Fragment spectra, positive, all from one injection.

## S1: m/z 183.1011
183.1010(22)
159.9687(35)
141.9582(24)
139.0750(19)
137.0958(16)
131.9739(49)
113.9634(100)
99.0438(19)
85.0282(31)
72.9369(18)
Ion C10H15O3+, likely [M+H]+ of C10H14O3; structure open. Much of the strong signal is not assigned to this ion. RT 83 s.

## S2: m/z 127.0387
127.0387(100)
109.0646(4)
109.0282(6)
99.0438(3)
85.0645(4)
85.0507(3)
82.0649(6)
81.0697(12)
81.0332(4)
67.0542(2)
Ion formula C6H7O3+; adduct and structure open. RT 82 s.

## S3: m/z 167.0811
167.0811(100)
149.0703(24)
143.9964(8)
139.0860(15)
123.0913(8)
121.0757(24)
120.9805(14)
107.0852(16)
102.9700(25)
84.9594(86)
Ion C8H11N2O2+, likely [M+H]+ of C8H10N2O2; structure open. RT 75 s.

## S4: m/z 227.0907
227.0904(25) (C11H15O5+ precursor)
195.0983(26)
183.0647(41) (C9H11O4+ (loss of C2H4O))
177.0541(41) (C10H9O3+ (loss of CH6O2))
165.0879(100)
153.0542(59) (C8H9O3+ (loss of C3H6O2))
151.0723(63)
121.0281(20) (C7H5O2+ (loss of C4H10O3))
105.0696(21) (C8H9+ (loss of C3H6O5))
95.0489(19) (C6H7O+ (loss of C5H8O4))
Ion C11H15O5+, likely [M+H]+ of C11H14O5; structure open. Estimated probability 0.79. RT 76 s.

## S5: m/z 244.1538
244.1556(7) (C12H22NO4+ precursor)
227.1245(9)
195.0985(27)
184.1328(100) (C10H18NO2+ (loss of C2H4O2))
165.0879(54)
153.0543(14)
151.0723(30)
138.1275(19) (C9H16N+ (loss of C3H6O4))
102.0911(16) (C5H12NO+ (loss of C7H10O3))
62.9818(9)
Ion formula C12H22NO4+; adduct and structure open. A better scan would help confirm this. Estimated probability 0.97. RT 80 s.

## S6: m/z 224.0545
164.0337(82) (C8H6NO3+ (loss of C2H4O2))
159.9687(100)
155.9743(34)
149.0229(69) (C8H5O3+ (loss of C2H5NO2))
146.0233(84)
141.9583(59)
138.0546(61) (C7H8NO2+ (loss of C3H2O3))
131.9740(41)
120.0441(60) (C7H6NO+ (loss of C3H4O4))
113.9634(73)
Ion formula C10H10NO5+; adduct and structure open. Estimated probability 0.99. RT 79 s.

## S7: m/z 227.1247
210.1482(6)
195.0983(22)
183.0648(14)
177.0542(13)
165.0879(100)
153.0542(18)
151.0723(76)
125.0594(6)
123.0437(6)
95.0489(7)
Neutral losses: CH4O to 195.0983. Low-mass fragments fit 153.0542 C8H9O3+. Formula: undetermined. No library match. RT 79 s.

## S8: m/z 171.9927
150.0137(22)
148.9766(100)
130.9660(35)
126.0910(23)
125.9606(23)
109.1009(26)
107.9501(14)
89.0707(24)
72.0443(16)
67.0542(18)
Reads as iron adduct ion (FeC4H8N2O2+). Estimated probability 0.71. RT 83 s.

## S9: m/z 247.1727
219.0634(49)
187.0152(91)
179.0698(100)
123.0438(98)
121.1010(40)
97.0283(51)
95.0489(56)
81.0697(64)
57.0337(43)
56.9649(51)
Low-mass fragments fit 57.0337 C3H5O+. Formula: undetermined. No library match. RT 76 s.

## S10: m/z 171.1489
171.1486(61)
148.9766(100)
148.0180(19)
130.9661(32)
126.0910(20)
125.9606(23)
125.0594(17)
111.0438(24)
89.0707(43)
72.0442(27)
Best ion formula, uncertain: C9H19N2O+. Much of the strong signal is not assigned to this ion. RT 82 s.

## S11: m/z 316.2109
316.2106(100) (C16H30NO5+ precursor)
217.1258(6)
216.1224(99) (C10H18NO4+ (loss of C6H12O))
176.0912(27) (C7H14NO4+ (loss of C9H16O))
159.0647(21) (C7H11O4+ (loss of C9H19NO))
123.1164(6) (C9H15+ (loss of C7H15NO5))
116.1067(4) (C6H14NO+)
115.0386(4) (C5H7O3+)
102.0910(6) (C5H12NO+)
85.0645(7) (C5H9O+)
[M+H]+ of C16H29NO5; best candidate, uncertain: COC(=O)CCC(=O)OCCN1C(C)(C)CC(O)CC1(C)C. Estimated probability 0.65. RT 77 s.
Candidates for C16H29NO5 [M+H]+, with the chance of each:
COC(=O)CCC(=O)OCCN1C(C)(C)CC(O)CC1(C)C (0.65)
C=C(CC(=O)OC)OOCCN1C(C)(C)CC(O)CC1(C)C (0.06)
COC(=O)CCC(=O)OCCN1C(C)(C)CCC(O)C1(C)C (0.03)
other (0.26)

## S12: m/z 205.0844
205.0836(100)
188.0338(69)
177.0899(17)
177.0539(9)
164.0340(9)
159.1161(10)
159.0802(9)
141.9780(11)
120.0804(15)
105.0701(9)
Neutral losses: CO to 177.0899, C2H4 to 177.0539, CH2O2 to 159.0802. Low-mass fragments fit 105.0701 C8H9+. Formula: undetermined. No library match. RT 85 s.

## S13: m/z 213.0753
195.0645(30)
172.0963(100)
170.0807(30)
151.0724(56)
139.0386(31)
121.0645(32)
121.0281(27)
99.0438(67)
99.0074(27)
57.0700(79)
Neutral losses: H2O to 195.0645. Low-mass fragments fit 139.0386 C7H7O3+, 121.0645 C8H9O+, 99.0438 C5H7O2+, 99.0074 C4H3O3+, 57.0700 C4H9+. Formula: undetermined. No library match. RT 86 s.

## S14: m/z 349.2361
331.2250(27) (C21H31O3+ (loss of H2O))
303.0846(100)
285.0739(45)
141.0541(31) (C7H9O3+)
123.0439(48) (C7H7O2+)
121.1005(15) (C9H13+)
109.1006(44) (C8H13+)
95.0855(26) (C7H11+)
95.0488(35) (C6H7O+)
81.0697(54) (C6H9+)
Ion formula C21H33O4+; adduct and structure open. Likely class: Prenol lipids. Estimated probability 1.00. RT 76 s.

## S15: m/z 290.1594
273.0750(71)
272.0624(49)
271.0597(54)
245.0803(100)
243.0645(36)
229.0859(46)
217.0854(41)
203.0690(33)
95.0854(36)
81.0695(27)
Ion formula C13H24NO6+; adduct and structure open. A better scan would help confirm this. Much of the strong signal is not assigned to this ion. RT 85 s.

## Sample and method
Organism: Alternaria
Mass spectrometer: Q Exactive
Preparation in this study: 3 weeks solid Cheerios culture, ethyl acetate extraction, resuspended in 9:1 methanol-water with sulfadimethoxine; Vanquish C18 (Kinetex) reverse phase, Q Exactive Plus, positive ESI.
Extract: ethyl acetate
Material: fungal culture extract
Time: 3 weeks
Method: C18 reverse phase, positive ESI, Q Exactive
Data set: Chemical and Genetic Fungal Diversity
Keywords: LCMS, ALTERNARIA
Repository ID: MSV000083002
